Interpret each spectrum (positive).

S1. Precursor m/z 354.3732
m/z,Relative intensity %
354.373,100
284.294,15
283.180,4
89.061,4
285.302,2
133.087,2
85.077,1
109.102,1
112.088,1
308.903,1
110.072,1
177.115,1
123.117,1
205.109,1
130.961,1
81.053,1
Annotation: [M+H]+ of C23H47NO; probably amylamine-C18:0, CCCCCCCCCCCCCCCCCC(=O)NCCCCC or a near isomer. Class: Fatty Acyls. Elutes at 6.4 min.
Peaks: 354.373 = precursor | 284.294 = C18H38NO+ (C5H10 lost) | 123.117 = C9H15+
Chance of each structure for C23H47NO [M+H]+: 7% N-(3-methylbutyl)octadecanamide, CCCCCCCCCCCCCCCCCC(=O)NCCC(C)C | 5% amylamine-C18:0, CCCCCCCCCCCCCCCCCC(=O)NCCCCC | 4% CCCCCCCCCCCCCCCCCC(=O)NCC(C)CC (in silico) | 84% not listed

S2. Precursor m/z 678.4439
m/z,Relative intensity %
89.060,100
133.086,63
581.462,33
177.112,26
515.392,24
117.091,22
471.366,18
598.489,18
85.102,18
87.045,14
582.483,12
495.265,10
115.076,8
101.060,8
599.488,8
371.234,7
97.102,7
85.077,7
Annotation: C31H68NO12S+; most likely C31H64O12S as [M+NH4]+. No structure assigned. Elutes at 6.3 min.
Peaks: 581.462 = C31H65O9+ (H3NO3S lost) | 177.112 = C8H17O4+ | 133.086 = C6H13O3+ | 117.091 = C6H13O2+ | 115.076 = C6H11O2+ | 101.060 = C5H9O2+ | 97.102 = C7H13+ | 89.060 = C4H9O2+ | 87.045 = C4H7O2+ | 85.102 = C6H13+
Chance of each structure for C31H64O12S [M+NH4]+: 17% CCCCCCCCCCCCCCCOCCOCCOCCOCCOCCOCCOCCOCCOS(=O)(=O)O (in silico) | 83% not listed

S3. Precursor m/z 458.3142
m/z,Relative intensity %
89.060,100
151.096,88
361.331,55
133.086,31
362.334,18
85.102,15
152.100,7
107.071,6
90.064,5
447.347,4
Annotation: [M+NH4]+ of C21H44O7S; probably 2-[2-(2-pentadecoxyethoxy)ethoxy]ethyl hydrogen sulfate, CCCCCCCCCCCCCCCOCCOCCOCCOS(=O)(=O)O or a near isomer. Class: Organic sulfuric acids and derivatives. Elutes at 6.2 min.
Peaks: 361.331 = C21H45O4+ (H3NO3S lost) | 151.096 = C6H15O4+ | 133.086 = C6H13O3+ | 107.071 = C4H11O3+ | 89.060 = C4H9O2+ | 85.102 = C6H13+
Chance of each structure for C21H44O7S [M+NH4]+: 71% 2-[2-(2-pentadecoxyethoxy)ethoxy]ethyl hydrogen sulfate, CCCCCCCCCCCCCCCOCCOCCOCCOS(=O)(=O)O | 29% not listed

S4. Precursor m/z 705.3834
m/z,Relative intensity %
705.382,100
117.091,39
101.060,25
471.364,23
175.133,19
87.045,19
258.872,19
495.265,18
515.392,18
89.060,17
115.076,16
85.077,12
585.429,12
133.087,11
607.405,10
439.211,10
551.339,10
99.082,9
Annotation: Fragments with one fitting formula: 117.091 C6H13O2+, 115.076 C6H11O2+, 101.060 C5H9O2+, 89.060 C4H9O2+, 87.045 C4H7O2+, 85.077 C4H9N2+. No formula scored well. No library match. Elutes at 6.3 min.

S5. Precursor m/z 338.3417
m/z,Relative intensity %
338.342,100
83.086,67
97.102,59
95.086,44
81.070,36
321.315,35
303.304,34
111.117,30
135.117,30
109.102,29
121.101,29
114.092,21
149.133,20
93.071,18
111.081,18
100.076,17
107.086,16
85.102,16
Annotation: C22H44NO+; most likely C22H43NO as [M+H]+. No structure assigned. Class: Fatty Acyls. Elutes at 6.2 min.
Peaks: 338.342 = precursor | 303.304 = C22H39+ (H2O + NH3 lost) | 149.133 = C11H17+ (C11H27NO lost) | 135.117 = C10H15+ | 114.092 = C6H12NO+ | 111.117 = C8H15+ | 111.081 = C7H11O+ | 109.102 = C8H13+ | 107.086 = C8H11+ | 100.076 = C5H10NO+ | 97.102 = C7H13+ | 95.086 = C7H11+ | 93.071 = C7H9+ | 85.102 = C6H13+ | 83.086 = C6H11+ | 81.070 = C6H9+

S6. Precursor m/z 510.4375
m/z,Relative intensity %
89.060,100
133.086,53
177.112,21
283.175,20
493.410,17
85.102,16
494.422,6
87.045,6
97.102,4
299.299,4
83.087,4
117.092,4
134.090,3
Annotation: Tentatively CCCCCCCCCCCCCCCOCCOCCOCCOCCOCCOCCO or a related isomer (C27H56O7, [M+NH4]+). Class: Organooxygen compounds. Elutes at 6.3 min.
Peaks: 493.410 = C27H57O7+ (NH3 lost) | 283.175 = C12H27O7+ | 85.102 = C6H13+
Chance of each structure for C27H56O7 [M+NH4]+: 51% CCCCCCCCCCCCCCCOCCOCCOCCOCCOCCOCCO | 49% not listed

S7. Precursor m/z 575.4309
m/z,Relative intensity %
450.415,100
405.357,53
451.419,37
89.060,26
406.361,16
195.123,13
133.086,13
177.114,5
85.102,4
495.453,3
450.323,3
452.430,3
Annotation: Fragments with one fitting formula: 133.086 C6H13O3+, 89.060 C4H9O2+. No formula scored well. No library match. Elutes at 6.2 min.

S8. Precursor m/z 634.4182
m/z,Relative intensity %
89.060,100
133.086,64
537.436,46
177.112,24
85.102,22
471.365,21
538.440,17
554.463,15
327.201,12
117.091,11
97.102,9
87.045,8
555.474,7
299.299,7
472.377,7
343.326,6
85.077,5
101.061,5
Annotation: C29H64NO11S+; most likely C29H60O11S as [M+NH4]+. No structure assigned. Elutes at 6.3 min.
Peaks: 537.436 = C29H61O8+ (H3NO3S lost) | 177.112 = C8H17O4+ | 133.086 = C6H13O3+ | 117.091 = C6H13O2+ | 97.102 = C7H13+ | 89.060 = C4H9O2+ | 87.045 = C4H7O2+ | 85.102 = C6H13+
Chance of each structure for C29H60O11S [M+NH4]+: 15% CCCCCCCCCCCCCCCOCCOCCOCCOCCOCCOCCOCCOS(=O)(=O)O (in silico) | 85% not listed

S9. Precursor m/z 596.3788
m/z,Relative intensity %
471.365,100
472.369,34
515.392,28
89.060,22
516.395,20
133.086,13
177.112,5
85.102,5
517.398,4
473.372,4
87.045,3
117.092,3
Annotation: Tentative composition C32H54NO9+. This spectrum alone may not be enough to confirm it. Elutes at 6.3 min.

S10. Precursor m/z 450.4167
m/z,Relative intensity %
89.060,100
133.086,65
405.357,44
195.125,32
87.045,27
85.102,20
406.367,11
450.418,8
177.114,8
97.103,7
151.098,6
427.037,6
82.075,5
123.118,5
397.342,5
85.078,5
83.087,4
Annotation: Fragments with one fitting formula: 151.098 C7H11N4+, 133.086 C6H13O3+, 89.060 C4H9O2+. No formula scored well. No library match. Elutes at 6.3 min.

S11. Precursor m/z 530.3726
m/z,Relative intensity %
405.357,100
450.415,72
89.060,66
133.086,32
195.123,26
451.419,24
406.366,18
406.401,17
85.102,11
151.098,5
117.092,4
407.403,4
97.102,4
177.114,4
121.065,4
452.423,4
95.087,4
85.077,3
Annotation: Fragments with one fitting formula: 133.086 C6H13O3+, 89.060 C4H9O2+. No formula scored well. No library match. Elutes at 6.2 min.

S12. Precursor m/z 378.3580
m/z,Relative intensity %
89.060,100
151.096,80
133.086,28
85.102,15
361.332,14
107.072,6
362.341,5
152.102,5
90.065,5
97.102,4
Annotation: Tentatively 2-[2-(2-pentadecoxyethoxy)ethoxy]ethanol, CCCCCCCCCCCCCCCOCCOCCOCCO or a related isomer (C21H44O4, [M+NH4]+). Class: Organooxygen compounds. Elutes at 6.2 min.
Peaks: 361.332 = C21H45O4+ (NH3 lost) | 151.096 = C6H15O4+ | 85.102 = C6H13+
Chance of each structure for C21H44O4 [M+NH4]+: 66% 2-[2-(2-pentadecoxyethoxy)ethoxy]ethanol, CCCCCCCCCCCCCCCOCCOCCOCCO | 34% not listed

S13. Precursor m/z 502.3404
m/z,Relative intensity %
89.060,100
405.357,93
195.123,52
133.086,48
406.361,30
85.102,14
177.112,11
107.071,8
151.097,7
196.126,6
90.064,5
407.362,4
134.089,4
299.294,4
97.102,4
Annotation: Tentatively CCCCCCCCCCCCCCCOCCOCCOCCOCCOS(=O)(=O)O or a related isomer (C23H48O8S, [M+NH4]+). Class: Organic sulfuric acids and derivatives. Elutes at 6.2 min.
Peaks: 405.357 = C23H49O5+ (H3NO3S lost) | 195.123 = C8H19O5+ | 177.112 = C8H17O4+ | 151.097 = C6H15O4+ | 133.086 = C6H13O3+ | 107.071 = C4H11O3+ | 89.060 = C4H9O2+ | 85.102 = C6H13+
Chance of each structure for C23H48O8S [M+NH4]+: 65% CCCCCCCCCCCCCCCOCCOCCOCCOCCOS(=O)(=O)O | 35% not listed

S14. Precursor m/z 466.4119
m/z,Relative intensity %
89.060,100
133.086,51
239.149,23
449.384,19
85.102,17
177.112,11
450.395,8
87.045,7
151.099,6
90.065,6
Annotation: Tentatively CCCCCCCCCCCCCCCOCCOCCOCCOCCOCCO or a related isomer (C25H52O6, [M+NH4]+). Class: Organooxygen compounds. Elutes at 6.3 min.
Peaks: 449.384 = C25H53O6+ (NH3 lost) | 239.149 = C10H23O6+ | 85.102 = C6H13+
Chance of each structure for C25H52O6 [M+NH4]+: 54% CCCCCCCCCCCCCCCOCCOCCOCCOCCOCCO | 46% not listed

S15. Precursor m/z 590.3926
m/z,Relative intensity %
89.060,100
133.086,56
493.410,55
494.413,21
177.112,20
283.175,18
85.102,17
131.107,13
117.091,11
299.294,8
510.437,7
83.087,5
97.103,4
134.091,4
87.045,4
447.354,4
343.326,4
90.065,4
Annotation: Tentative composition C27H60NO10S+. Elutes at 6.3 min.
Peaks: 493.410 = C27H57O7+ (H3NO3S lost) | 299.294 = C19H39O2+ | 283.175 = C12H27O7+ | 177.112 = C8H17O4+ | 133.086 = C6H13O3+ | 131.107 = C7H15O2+ | 117.091 = C6H13O2+ | 89.060 = C4H9O2+ | 85.102 = C6H13+
Chance of each structure for C27H56O10S [M+NH4]+: 49% CCCCCCCCCCCCCCCOCCOCCOCCOCCOCCOCCOS(=O)(=O)O | 51% not listed

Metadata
Source given for the study: environmental samples
Instrument: Q Exactive
Study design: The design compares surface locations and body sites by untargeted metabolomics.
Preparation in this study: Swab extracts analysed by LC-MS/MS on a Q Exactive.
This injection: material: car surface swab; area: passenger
Title: MS Human habitat Group 3
